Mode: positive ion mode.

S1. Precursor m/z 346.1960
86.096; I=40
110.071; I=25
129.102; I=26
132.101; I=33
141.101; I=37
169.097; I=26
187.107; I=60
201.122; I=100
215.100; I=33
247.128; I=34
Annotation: C15H28N3O6+; most likely C15H27N3O6 as [M+H]+. No structure assigned. tR 2.2 min.
Assigned peaks: 86.096: C5H12N+; 110.071: C5H8N3+; 129.102: C6H13N2O+; 132.101: C6H14NO2+; 141.101: C7H13N2O+; 169.097: C8H13N2O2+; 187.107: C8H15N2O3+; 201.122: C9H17N2O3+; 247.128: C10H19N2O5+
Possible structures for C15H27N3O6 [M+H]+ (probability): 0.11 Val-Asp-Leu, CC(C)CC(NC(=O)C(CC(=O)O)NC(=O)C(N)C(C)C)C(=O)O; 0.89 not listed

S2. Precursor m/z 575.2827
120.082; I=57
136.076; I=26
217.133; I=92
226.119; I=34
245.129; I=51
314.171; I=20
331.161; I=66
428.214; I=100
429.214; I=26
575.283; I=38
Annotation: Likely NC(=O)CCC(NC(=O)C1CCCN1C(=O)C1CCCN1C(=O)C(N)Cc1ccccc1)C(=O)NC(CO)C(=O)O or a close isomer (C27H38N6O8, [M+H]+). tR 2.9 min.
Assigned peaks: 120.082: C8H10N+; 136.076: C8H10NO+; 217.133: C13H17N2O+; 226.119: C10H16N3O3+; 245.129: C14H17N2O2+; 575.283: C27H39N6O8+ precursor
Possible structures for C27H38N6O8 [M+H]+ (probability): 0.74 NC(=O)CCC(NC(=O)C1CCCN1C(=O)C1CCCN1C(=O)C(N)Cc1ccccc1)C(=O)NC(CO)C(=O)O; 0.26 not listed

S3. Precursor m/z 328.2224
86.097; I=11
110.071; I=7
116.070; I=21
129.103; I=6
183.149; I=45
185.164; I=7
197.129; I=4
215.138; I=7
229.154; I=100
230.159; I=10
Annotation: [M+H]+ of C16H29N3O4; a weak lead is Diprotin B, CC(C)CC(NC(=O)C1CCCN1C(=O)C(N)C(C)C)C(=O)O or something close to it. tR 2.4 min.
Assigned peaks: 86.097: C5H12N+; 110.071: C5H8N3+; 116.070: C5H10NO2+; 129.103: C6H13N2O+; 183.149: C10H19N2O+; 185.164: C10H21N2O+; 197.129: C10H17N2O2+; 215.138: C10H19N2O3+; 229.154: C11H21N2O3+
Possible structures for C16H29N3O4 [M+H]+ (probability): 0.26 Diprotin B, CC(C)CC(NC(=O)C1CCCN1C(=O)C(N)C(C)C)C(=O)O; 0.14 CCC(C)C(NC(=O)C1CCCN1C(=O)C(N)C(C)C)C(=O)O; 0.60 not listed

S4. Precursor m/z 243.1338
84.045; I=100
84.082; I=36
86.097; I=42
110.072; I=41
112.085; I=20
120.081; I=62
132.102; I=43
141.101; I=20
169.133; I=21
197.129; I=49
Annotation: C11H19N2O4+; most likely C11H18N2O4 as [M+H]+. No structure assigned. tR 2.3 min.
Assigned peaks: 84.045: C4H6NO+; 84.082: C5H10N+; 86.097: C5H12N+; 120.081: C8H10N+; 132.102: C6H14NO2+; 141.101: C7H13N2O+; 169.133: C9H17N2O+; 197.129: C10H17N2O2+

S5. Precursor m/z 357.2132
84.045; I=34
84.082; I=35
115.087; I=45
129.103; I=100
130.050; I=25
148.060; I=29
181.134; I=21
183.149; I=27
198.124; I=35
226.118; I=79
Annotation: C16H29N4O5+; most likely C16H28N4O5 as [M+H]+. No structure assigned. tR 2.6 min.
Assigned peaks: 84.045: C4H6NO+; 84.082: C5H10N+; 115.087: C5H11N2O+; 129.103: C6H13N2O+; 130.050: C5H8NO3+; 148.060: C5H10NO4+; 181.134: C10H17N2O+; 183.149: C10H19N2O+; 198.124: C9H16N3O2+; 226.118: C10H16N3O3+
Possible structures for C16H28N4O5 [M+H]+ (probability): 0.16 Pro-Gln-Ile, CCC(C)C(NC(=O)C(CCC(N)=O)NC(=O)C1CCCN1)C(=O)O; 0.84 not listed

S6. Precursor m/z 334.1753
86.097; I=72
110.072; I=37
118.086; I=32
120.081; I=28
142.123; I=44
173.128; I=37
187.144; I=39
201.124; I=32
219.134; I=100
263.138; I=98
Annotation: [M+H]+ of C17H23N3O4; a weak lead is Ala-Pro-Phe, CC(N)C(=O)N1CCCC1C(=O)NC(Cc1ccccc1)C(=O)O or something close to it. tR 2.2 min.
Assigned peaks: 86.097: C5H12N+; 110.072: C5H8N3+; 118.086: C5H12NO2+; 120.081: C8H10N+; 142.123: C8H16NO+; 173.128: C8H17N2O2+; 187.144: C9H19N2O2+; 201.124: C9H17N2O3+; 219.134: C9H19N2O4+; 263.138: C14H19N2O3+
Possible structures for C17H23N3O4 [M+H]+ (probability): 0.58 Ala-Pro-Phe, CC(N)C(=O)N1CCCC1C(=O)NC(Cc1ccccc1)C(=O)O; 0.42 not listed

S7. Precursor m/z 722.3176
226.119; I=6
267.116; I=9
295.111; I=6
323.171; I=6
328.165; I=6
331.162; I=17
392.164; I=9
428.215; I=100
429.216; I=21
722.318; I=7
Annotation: C32H48N7O10S+; most likely C32H47N7O10S as [M+H]+. No structure assigned. tR 2.9 min.
Assigned peaks: 226.119: C10H16N3O3+; 722.318: C32H48N7O10S+ precursor
Possible structures for C32H47N7O10S [M+H]+ (probability): 0.20 CS(=O)CCC(N)C(=O)NC(Cc1ccccc1)C(=O)N1CCCC1C(=O)N1CCCC1C(=O)NC(CCC(N)=O)C(=O)NC(CO)C(=O)O (in silico); 0.80 not listed

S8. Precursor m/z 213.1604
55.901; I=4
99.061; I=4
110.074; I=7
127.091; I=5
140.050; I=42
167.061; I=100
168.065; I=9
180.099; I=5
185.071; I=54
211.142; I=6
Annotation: Best ion formula, uncertain: C11H21N2O2+. A better scan would help confirm this. Some main peaks are unassigned, so the spectrum may be mixed. tR 3.1 min.

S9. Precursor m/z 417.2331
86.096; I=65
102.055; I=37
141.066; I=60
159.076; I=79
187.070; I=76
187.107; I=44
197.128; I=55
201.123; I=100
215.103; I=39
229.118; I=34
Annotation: C18H33N4O7+; most likely C18H32N4O7 as [M+H]+. No structure assigned. A better scan would help confirm this. tR 2.0 min.
Assigned peaks: 86.096: C5H12N+; 102.055: C4H8NO2+; 141.066: C6H9N2O2+; 159.076: C6H11N2O3+; 187.070: C7H11N2O4+; 187.107: C8H15N2O3+; 197.128: C10H17N2O2+; 201.123: C9H17N2O3+; 215.103: C9H15N2O4+; 229.118: C10H17N2O4+

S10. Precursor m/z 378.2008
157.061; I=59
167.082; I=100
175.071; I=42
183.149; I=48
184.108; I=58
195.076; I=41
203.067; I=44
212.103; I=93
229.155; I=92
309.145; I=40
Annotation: Likely magnesium adduct ion: MgC18H30N2O5+. tR 3.3 min.

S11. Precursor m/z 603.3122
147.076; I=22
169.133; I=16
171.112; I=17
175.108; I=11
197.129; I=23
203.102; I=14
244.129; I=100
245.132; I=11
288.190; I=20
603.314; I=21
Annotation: Likely CC(C)C(N)C(=O)N1CCCC1C(=O)NC(Cc1ccc(O)cc1)C(=O)N1CCCC1C(=O)NC(CCC(N)=O)C(=O)O or a close isomer (C29H42N6O8, [M+H]+). Likely class: Polypeptides. tR 2.2 min.
Assigned peaks: 147.076: C5H11N2O3+; 169.133: C9H17N2O+; 171.112: C8H15N2O2+; 175.108: C7H15N2O3+; 197.129: C10H17N2O2+; 244.129: C10H18N3O4+; 288.190: C13H26N3O4+; 603.314: C29H43N6O8+ precursor
Possible structures for C29H42N6O8 [M+H]+ (probability): 0.75 CC(C)C(N)C(=O)N1CCCC1C(=O)NC(Cc1ccc(O)cc1)C(=O)N1CCCC1C(=O)NC(CCC(N)=O)C(=O)O; 0.25 not listed

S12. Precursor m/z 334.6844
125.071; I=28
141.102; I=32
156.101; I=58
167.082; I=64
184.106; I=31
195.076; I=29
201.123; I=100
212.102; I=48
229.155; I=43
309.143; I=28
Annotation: No confident match or formula. tR 3.3 min.

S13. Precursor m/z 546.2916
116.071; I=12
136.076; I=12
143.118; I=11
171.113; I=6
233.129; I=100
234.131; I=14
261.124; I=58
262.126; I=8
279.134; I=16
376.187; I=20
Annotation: [M+H]+ of C27H39N5O7; a weak lead is CC(N)C(=O)NC(C(=O)N1CCCC1C(=O)NC(Cc1ccc(O)cc1)C(=O)N1CCCC1C(=O)O)C(C)C or something close to it. tR 2.9 min.
Assigned peaks: 116.071: C5H10NO2+; 136.076: C8H10NO+; 143.118: C7H15N2O+; 171.113: C8H15N2O2+; 233.129: C13H17N2O2+; 261.124: C14H17N2O3+; 279.134: C14H19N2O4+
Possible structures for C27H39N5O7 [M+H]+ (probability): 0.63 CC(N)C(=O)NC(C(=O)N1CCCC1C(=O)NC(Cc1ccc(O)cc1)C(=O)N1CCCC1C(=O)O)C(C)C; 0.37 not listed

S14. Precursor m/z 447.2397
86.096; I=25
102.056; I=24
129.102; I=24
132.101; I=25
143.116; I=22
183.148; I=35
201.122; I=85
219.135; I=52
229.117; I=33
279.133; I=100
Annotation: Best ion formula, uncertain: C19H35N4O8+. A better scan would help confirm this. tR 2.2 min.
Assigned peaks: 86.096: C5H12N+; 102.056: C4H8NO2+; 129.102: C6H13N2O+; 132.101: C6H14NO2+; 183.148: C10H19N2O+; 201.122: C9H17N2O3+; 219.135: C9H19N2O4+; 279.133: C9H19N4O6+

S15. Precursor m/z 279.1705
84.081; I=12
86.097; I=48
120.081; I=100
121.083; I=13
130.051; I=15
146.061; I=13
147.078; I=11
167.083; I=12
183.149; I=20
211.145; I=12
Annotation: [M+H]+ of C15H22N2O3; a weak lead is H-Leu-Phe-OH, CC(C)CC(N)C(=O)NC(Cc1ccccc1)C(=O)O or something close to it. tR 2.8 min.
Assigned peaks: 84.081: C5H10N+; 86.097: C5H12N+; 120.081: C8H10N+; 130.051: C5H8NO3+; 146.061: C9H8NO+; 147.078: C5H11N2O3+; 167.083: C8H11N2O2+; 183.149: C10H19N2O+; 211.145: C11H19N2O2+
Possible structures for C15H22N2O3 [M+H]+ (probability): 0.17 H-Leu-Phe-OH, CC(C)CC(N)C(=O)NC(Cc1ccccc1)C(=O)O; 0.05 2-(2-aminohexanoylamino)-3-phenylpropanoic acid, CCCCC(N)C(=O)NC(Cc1ccccc1)C(=O)O; 0.04 H-Ile-Phe, CCC(C)C(N)C(=O)NC(Cc1ccccc1)C(=O)O; 0.74 not listed

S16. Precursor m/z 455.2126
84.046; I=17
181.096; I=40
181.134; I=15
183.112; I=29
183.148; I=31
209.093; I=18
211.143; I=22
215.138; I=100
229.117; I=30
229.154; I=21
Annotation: C20H31N4O8+; most likely C20H30N4O8 as [M+H]+. No structure assigned. tR 2.2 min.
Assigned peaks: 84.046: C4H6NO+; 181.096: C9H13N2O2+; 181.134: C10H17N2O+; 183.112: C9H15N2O2+; 183.148: C10H19N2O+; 209.093: C10H13N2O3+; 211.143: C11H19N2O2+; 215.138: C10H19N2O3+; 229.117: C10H17N2O4+; 229.154: C11H21N2O3+

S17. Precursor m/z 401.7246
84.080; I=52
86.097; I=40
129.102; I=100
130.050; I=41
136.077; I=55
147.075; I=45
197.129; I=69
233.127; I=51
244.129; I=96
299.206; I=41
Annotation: Low-mass fragments fit 86.097 C5H12N+, 84.080 C5H10N+. tR 2.3 min.

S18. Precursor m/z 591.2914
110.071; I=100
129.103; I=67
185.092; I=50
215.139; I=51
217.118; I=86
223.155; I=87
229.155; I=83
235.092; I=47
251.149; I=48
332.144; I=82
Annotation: Best ion formula, uncertain: C24H43N6O11+. Another ion of the same compound would help confirm this. tR 2.3 min.
Assigned peaks: 110.071: C5H8N3+; 129.103: C6H13N2O+; 185.092: C8H13N2O3+; 215.139: C10H19N2O3+; 229.155: C11H21N2O3+

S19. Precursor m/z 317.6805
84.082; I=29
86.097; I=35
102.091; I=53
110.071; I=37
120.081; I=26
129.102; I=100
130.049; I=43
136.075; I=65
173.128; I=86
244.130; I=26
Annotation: Low-mass fragments fit 86.097 C5H12N+, 84.082 C5H10N+. tR 2.0 min.

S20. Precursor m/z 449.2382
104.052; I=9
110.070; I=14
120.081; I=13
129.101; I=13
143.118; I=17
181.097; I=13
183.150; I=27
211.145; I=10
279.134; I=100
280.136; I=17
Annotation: C22H33N4O6+; most likely C22H32N4O6 as [M+H]+. No structure assigned. tR 2.3 min.
Assigned peaks: 110.070: C5H8N3+; 120.081: C8H10N+; 129.101: C6H13N2O+; 143.118: C7H15N2O+; 181.097: C9H13N2O2+; 183.150: C10H19N2O+; 211.145: C11H19N2O2+; 279.134: C14H19N2O4+

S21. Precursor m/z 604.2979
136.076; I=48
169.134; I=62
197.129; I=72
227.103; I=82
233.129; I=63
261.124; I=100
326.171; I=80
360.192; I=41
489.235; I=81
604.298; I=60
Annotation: Likely beta-casochemotide-1, CC(C)C(NC(=O)C1CCCN1C(=O)C(N)Cc1ccc(O)cc1)C(=O)NC(CCC(=O)O)C(=O)N1CCCC1C(=O)O or a close isomer (C29H41N5O9, [M+H]+). Likely class: Polypeptides. tR 2.7 min.
Assigned peaks: 136.076: C8H10NO+; 169.134: C9H17N2O+; 197.129: C10H17N2O2+; 227.103: C10H15N2O4+; 233.129: C13H17N2O2+; 261.124: C14H17N2O3+; 489.235: C24H33N4O7+; 604.298: C29H42N5O9+ precursor
Possible structures for C29H41N5O9 [M+H]+ (probability): 0.74 beta-casochemotide-1, CC(C)C(NC(=O)C1CCCN1C(=O)C(N)Cc1ccc(O)cc1)C(=O)NC(CCC(=O)O)C(=O)N1CCCC1C(=O)O; 0.26 not listed

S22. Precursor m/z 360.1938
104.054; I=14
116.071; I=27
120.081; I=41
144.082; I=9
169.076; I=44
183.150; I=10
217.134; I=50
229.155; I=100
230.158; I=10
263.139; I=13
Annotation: Best ion formula, uncertain: C16H30N3O4S+. tR 2.8 min.
Assigned peaks: 104.054: C4H10NS+; 116.071: C5H10NO2+; 120.081: C8H10N+; 144.082: C10H10N+; 169.076: C11H9N2+; 183.150: C10H19N2O+; 217.134: C13H17N2O+; 229.155: C11H21N2O3+; 263.139: C14H19N2O3+
Possible structures for C16H29N3O4S [M+H]+ (probability): 0.05 Met-Pro-Leu, CSCCC(N)C(=O)N1CCCC1C(=O)NC(CC(C)C)C(=O)O; 0.05 Met-Pro-Ile, CCC(C)C(NC(=O)C1CCCN1C(=O)C(N)CCSC)C(=O)O; 0.90 not listed

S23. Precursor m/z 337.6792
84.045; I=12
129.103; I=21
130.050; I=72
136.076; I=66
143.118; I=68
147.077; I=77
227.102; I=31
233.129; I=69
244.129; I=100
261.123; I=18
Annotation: Not annotated. tR 2.6 min.

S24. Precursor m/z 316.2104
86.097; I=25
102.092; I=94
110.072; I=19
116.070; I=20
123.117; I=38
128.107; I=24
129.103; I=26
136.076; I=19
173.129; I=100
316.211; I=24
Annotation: Low-mass fragments fit 116.070 C5H10NO2+, 86.097 C5H12N+. tR 2.1 min.

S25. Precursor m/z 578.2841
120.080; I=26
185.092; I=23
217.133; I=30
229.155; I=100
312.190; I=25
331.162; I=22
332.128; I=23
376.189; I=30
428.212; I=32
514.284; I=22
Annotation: Best ion formula, uncertain: C24H44N5O9S+. tR 2.0 min.
Assigned peaks: 120.080: C8H10N+; 185.092: C8H13N2O3+; 217.133: C13H17N2O+; 229.155: C11H21N2O3+

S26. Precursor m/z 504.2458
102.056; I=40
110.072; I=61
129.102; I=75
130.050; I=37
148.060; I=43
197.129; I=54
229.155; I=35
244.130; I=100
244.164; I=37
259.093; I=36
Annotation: Low-mass fragments fit 102.056 C4H8NO2+. tR 2.7 min.

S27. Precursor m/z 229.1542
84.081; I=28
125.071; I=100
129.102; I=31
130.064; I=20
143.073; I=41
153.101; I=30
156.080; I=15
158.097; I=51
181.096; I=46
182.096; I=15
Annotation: Best ion formula, uncertain: C11H21N2O3+. A better scan would help confirm this. tR 2.0 min.
Assigned peaks: 84.081: C5H10N+; 125.071: C6H9N2O+; 129.102: C6H13N2O+; 130.064: C9H8N+; 153.101: C8H13N2O+; 158.097: C11H12N+; 181.096: C9H13N2O2+

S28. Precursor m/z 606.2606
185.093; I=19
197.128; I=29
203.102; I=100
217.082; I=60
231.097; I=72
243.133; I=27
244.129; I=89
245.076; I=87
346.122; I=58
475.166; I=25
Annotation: C24H40N5O13+; most likely C24H39N5O13 as [M+H]+. No structure assigned. tR 2.1 min.
Assigned peaks: 185.093: C8H13N2O3+; 197.128: C10H17N2O2+; 203.102: C8H15N2O4+; 217.082: C8H13N2O5+; 231.097: C9H15N2O5+; 243.133: C11H19N2O4+; 244.129: C10H18N3O4+; 245.076: C9H13N2O6+

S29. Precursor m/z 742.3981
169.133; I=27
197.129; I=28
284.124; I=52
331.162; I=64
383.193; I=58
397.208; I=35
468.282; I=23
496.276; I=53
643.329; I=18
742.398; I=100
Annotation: [M+H]+ of C33H55N7O12; a weak lead is CCC(C)C(NC(=O)C(CCC(=O)O)NC(=O)CNC(=O)C1CCCN1C(=O)C(N)C(C)C)C(=O)NC(C(=O)NC(CCC(=O)O)C(=O)O)C(C)C or something close to it. A better scan would help confirm this. tR 3.0 min.
Assigned peaks: 169.133: C9H17N2O+; 197.129: C10H17N2O2+; 643.329: C28H47N6O11+; 742.398: C33H56N7O12+ precursor
Possible structures for C33H55N7O12 [M+H]+ (probability): 0.54 CCC(C)C(NC(=O)C(CCC(=O)O)NC(=O)CNC(=O)C1CCCN1C(=O)C(N)C(C)C)C(=O)NC(C(=O)NC(CCC(=O)O)C(=O)O)C(C)C; 0.03 CC(C)CC(NC(=O)C(CCC(=O)O)NC(=O)CNC(=O)C1CCCN1C(=O)C(N)C(C)C)C(=O)NC(C(=O)NC(CCC(=O)O)C(=O)O)C(C)C (in silico); 0.43 not listed

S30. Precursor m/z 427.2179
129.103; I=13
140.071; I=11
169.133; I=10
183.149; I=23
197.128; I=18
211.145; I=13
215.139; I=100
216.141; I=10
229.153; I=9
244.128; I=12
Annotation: C19H31N4O7+; most likely C19H30N4O7 as [M+H]+. No structure assigned. tR 2.3 min.
Assigned peaks: 129.103: C6H13N2O+; 140.071: C7H10NO2+; 169.133: C9H17N2O+; 183.149: C10H19N2O+; 197.128: C10H17N2O2+; 211.145: C11H19N2O2+; 215.139: C10H19N2O3+; 229.153: C11H21N2O3+; 244.128: C10H18N3O4+

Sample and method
Source given for the study: environmental samples
Acquired on: maXis
Preparation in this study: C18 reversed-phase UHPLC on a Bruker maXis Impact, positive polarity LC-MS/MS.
Material: bacterial isolate
Setting: cave
Title: Cave Bacteria Metabolic Profiling
